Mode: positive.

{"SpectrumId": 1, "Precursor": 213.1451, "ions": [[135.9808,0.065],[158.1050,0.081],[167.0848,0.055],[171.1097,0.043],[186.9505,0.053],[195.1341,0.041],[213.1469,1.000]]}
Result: Ion formula probably C10H22NaO3+. Another ion of the same compound would help confirm this. It comes off at 3.8 min.

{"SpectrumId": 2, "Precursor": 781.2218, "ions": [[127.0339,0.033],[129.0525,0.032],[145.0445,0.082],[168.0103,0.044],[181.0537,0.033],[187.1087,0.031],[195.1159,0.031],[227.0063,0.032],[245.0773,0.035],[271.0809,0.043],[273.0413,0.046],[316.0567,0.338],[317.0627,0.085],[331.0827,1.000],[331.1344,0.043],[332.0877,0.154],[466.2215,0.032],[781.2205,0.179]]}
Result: Ion formula probably C35H41O20+. (p = 0.82). It comes off at 3.8 min.
Peak assignments: m/z 271.0809 C12H15O7+; m/z 781.2205 C35H41O20+ precursor

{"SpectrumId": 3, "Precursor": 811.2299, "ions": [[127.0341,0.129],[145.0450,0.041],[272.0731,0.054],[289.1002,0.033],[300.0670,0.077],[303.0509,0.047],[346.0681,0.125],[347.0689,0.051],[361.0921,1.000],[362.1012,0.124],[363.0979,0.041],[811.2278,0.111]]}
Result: Ion formula probably C36H43O21+. (p = 0.80). It comes off at 3.8 min.
Peak assignments: m/z 303.0509 C15H11O7+; m/z 361.0921 C18H17O8+; m/z 811.2278 C36H43O21+ precursor

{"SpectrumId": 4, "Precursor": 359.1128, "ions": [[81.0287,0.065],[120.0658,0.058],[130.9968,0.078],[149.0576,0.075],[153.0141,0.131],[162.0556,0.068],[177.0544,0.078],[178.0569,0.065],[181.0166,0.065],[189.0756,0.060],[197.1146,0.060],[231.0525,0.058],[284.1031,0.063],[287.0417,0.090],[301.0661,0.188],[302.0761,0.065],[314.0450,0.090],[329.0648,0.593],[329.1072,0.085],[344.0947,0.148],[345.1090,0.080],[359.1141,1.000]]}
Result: C19H19O7+; most likely C19H18O7 as [M+H]+. No structure assigned. It comes off at 3.9 min.

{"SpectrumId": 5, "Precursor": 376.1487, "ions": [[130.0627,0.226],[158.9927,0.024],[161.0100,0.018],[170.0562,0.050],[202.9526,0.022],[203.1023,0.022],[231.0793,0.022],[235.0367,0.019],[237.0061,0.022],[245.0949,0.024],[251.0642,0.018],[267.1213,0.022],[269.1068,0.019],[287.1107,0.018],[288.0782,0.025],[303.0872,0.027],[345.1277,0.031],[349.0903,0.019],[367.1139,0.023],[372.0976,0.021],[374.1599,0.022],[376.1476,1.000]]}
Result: Candidate ion formulas, none certain: C18H22N3O6+, score 0.15. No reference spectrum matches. It comes off at 3.9 min.

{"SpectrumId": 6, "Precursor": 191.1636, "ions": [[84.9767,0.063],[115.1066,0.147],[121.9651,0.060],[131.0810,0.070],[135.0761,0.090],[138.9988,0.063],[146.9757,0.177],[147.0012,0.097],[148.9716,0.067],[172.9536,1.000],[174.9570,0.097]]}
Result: Composition C10H23O3+; not identified further. A better scan would help confirm this. Much of the strong signal is not assigned to this ion. It comes off at 3.9 min.

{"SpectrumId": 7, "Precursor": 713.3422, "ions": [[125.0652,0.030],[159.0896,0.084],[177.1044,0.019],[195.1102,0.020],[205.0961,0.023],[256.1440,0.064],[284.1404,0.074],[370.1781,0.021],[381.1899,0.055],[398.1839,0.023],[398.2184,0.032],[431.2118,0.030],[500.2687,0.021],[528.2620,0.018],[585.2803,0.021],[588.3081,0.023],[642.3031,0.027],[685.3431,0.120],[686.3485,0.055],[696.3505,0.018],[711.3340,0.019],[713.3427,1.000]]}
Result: C37H45N8O7+; most likely C37H44N8O7 as [M+H]+. No structure assigned. Likely class: Carboxylic acids and derivatives. A better scan would help confirm this. (p = 0.93). It comes off at 3.9 min.
Possible structures for C37H44N8O7 [M+H]+ (probability): 19% CC1NC(=O)CNC(=O)CNC(=O)C(Cc2ccccc2)NC(=O)C(Cc2c[nH]c3ccccc23)NC(=O)C2CCCN2C(=O)C2CCCN2C1=O (in silico); 81% none of these
Peak assignments: m/z 159.0896 C10H11N2+; m/z 205.0961 C11H13N2O2+; m/z 256.1440 C15H18N3O+; m/z 500.2687 C34H34N3O+; m/z 642.3031 C34H40N7O6+ loss of C3H5NO; m/z 685.3431 C36H45N8O6+ loss of CO; m/z 713.3427 C37H45N8O7+ precursor

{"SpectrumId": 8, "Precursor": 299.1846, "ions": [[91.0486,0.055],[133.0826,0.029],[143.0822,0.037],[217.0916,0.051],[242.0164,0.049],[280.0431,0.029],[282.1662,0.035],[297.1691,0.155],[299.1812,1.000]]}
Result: Ion formula probably C16H27O5+. A better scan would help confirm this. It comes off at 4.0 min.

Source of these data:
Organism: Citrus sinensis
Acquired on: maXis 4G
Study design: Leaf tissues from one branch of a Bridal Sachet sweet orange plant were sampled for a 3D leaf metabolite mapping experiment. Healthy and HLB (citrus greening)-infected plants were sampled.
Sample metadata: material: leaf; extract: ethanol (100%)
Title: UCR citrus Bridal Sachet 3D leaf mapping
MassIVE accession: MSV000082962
